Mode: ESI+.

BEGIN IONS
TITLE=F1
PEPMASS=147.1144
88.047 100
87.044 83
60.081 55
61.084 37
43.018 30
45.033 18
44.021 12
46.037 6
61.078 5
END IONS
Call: By mass alone: 87.044 C4H7O2+, 60.081 C3H10N+, 45.033 C2H5O+, 43.018 C2H3O+. No formula scored well. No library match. The spectrum may be mixed. RT = 6.4 min Energy setting: 50.

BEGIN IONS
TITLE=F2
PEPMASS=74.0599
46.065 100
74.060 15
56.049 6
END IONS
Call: [M+H]+ of C3H7NO; best candidate, uncertain: Dimethylformamide, CN(C)C=O. The spectrum may be mixed. RT = 6.4 min Energy setting: 50.
Possible structures for C3H7NO [M+H]+ (probability): Dimethylformamide, CN(C)C=O (53%); N-Methylacetamide, CNC(C)=O (13%); Aminoacetone, CC(=O)CN (4%); Propanamide, CCC(N)=O (3%); none of these (27%)
Assigned peaks: 46.065 = C2H8N+ loss of CO; 56.049 = C3H6N+ loss of H2O; 74.060 = C3H8NO+ precursor

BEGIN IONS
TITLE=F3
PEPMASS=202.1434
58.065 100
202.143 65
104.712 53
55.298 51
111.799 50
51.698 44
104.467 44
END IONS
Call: The ion is C10H20NO3+. A better scan would help confirm this. Much of the strong signal is not assigned to this ion. The spectrum may be mixed. RT = 6.4 min Energy setting: 50.

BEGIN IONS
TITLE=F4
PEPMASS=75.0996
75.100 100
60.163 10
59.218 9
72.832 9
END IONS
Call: The ion is C4H12N+. The selected precursor is its M+1 isotope peak. RT = 6.4 min Energy setting: 50.

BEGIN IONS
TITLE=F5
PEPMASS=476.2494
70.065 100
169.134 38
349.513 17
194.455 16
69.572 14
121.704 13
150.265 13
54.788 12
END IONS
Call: Likely formula C23H33N5O6 ([M+H]+, ion C23H34N5O6+). Class: Polypeptides. A better scan would help confirm this. RT = 6.4 min Energy setting: 50.
Possible structures for C23H33N5O6 [M+H]+ (probability): Pro-Val-Asn-Phe, CC(C)C(NC(=O)C1CCCN1)C(=O)NC(CC(N)=O)C(=O)NC(Cc1ccccc1)C(=O)O (18%); CC(C)C(NC(=O)C1CCCN1)C(=O)NC(Cc1ccccc1)C(=O)NC(CC(N)=O)C(=O)O (in silico) (3%); none of these (79%)
Assigned peaks: 70.065 = C4H8N+; 169.134 = C9H17N2O+

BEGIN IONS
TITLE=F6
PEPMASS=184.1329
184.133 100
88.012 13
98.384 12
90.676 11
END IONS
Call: The ion is C10H18NO2+. A better scan would help confirm this. RT = 6.4 min Energy setting: 50.

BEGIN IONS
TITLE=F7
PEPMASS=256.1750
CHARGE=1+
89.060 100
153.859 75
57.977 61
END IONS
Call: The ion is C10H26NO6+. Another ion of the same compound would help confirm this. RT = 6.4 min Energy setting: 50.

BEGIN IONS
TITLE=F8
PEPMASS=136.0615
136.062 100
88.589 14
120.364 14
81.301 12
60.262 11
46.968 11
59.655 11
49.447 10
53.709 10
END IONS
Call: The ion is C5H6N5+. A better scan would help confirm this. RT = 6.4 min Energy setting: 50.

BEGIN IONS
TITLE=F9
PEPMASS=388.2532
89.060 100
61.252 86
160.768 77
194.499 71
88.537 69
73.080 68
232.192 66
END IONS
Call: [M+NH4]+ of C16H34O9, probably Octaethylene glycol, OCCOCCOCCOCCOCCOCCOCCOCCO. Much of the strong signal is not assigned to this ion. RT = 6.4 min Energy setting: 50.

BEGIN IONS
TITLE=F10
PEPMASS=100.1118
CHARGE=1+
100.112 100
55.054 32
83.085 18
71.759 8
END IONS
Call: The ion is C6H14N+. RT = 6.4 min Energy setting: 50.
Assigned peaks: 55.054 = C4H7+ loss of C2H7N; 83.085 = C6H11+ loss of NH3; 100.112 = C6H14N+ precursor

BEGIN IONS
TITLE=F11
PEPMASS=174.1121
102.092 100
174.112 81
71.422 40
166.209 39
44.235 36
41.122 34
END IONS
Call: The ion is C8H16NO3+. A better scan would help confirm this. RT = 6.4 min Energy setting: 50.

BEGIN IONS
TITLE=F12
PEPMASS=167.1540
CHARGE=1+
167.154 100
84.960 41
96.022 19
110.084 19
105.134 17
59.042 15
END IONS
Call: Tentative composition C10H19N2+. RT = 6.4 min Energy setting: 50.

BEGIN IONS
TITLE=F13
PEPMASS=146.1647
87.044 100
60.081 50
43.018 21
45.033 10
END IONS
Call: The ion is C7H20N3+. The spectrum may be mixed. RT = 6.4 min Energy setting: 50.

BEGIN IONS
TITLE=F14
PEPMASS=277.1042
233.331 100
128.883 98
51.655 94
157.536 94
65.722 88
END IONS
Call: Tentative composition C10H22KO6+. Another ion of the same compound would help confirm this. Much of the strong signal is not assigned to this ion. RT = 6.4 min Energy setting: 50.

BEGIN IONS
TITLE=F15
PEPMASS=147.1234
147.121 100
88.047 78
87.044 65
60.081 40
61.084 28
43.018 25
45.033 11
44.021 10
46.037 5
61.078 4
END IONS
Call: By mass alone: 60.081 C3H10N+. No formula scored well. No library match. RT = 6.4 min Energy setting: 50.

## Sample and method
Acquired on: Thermo Orbitrap Exploris 240
This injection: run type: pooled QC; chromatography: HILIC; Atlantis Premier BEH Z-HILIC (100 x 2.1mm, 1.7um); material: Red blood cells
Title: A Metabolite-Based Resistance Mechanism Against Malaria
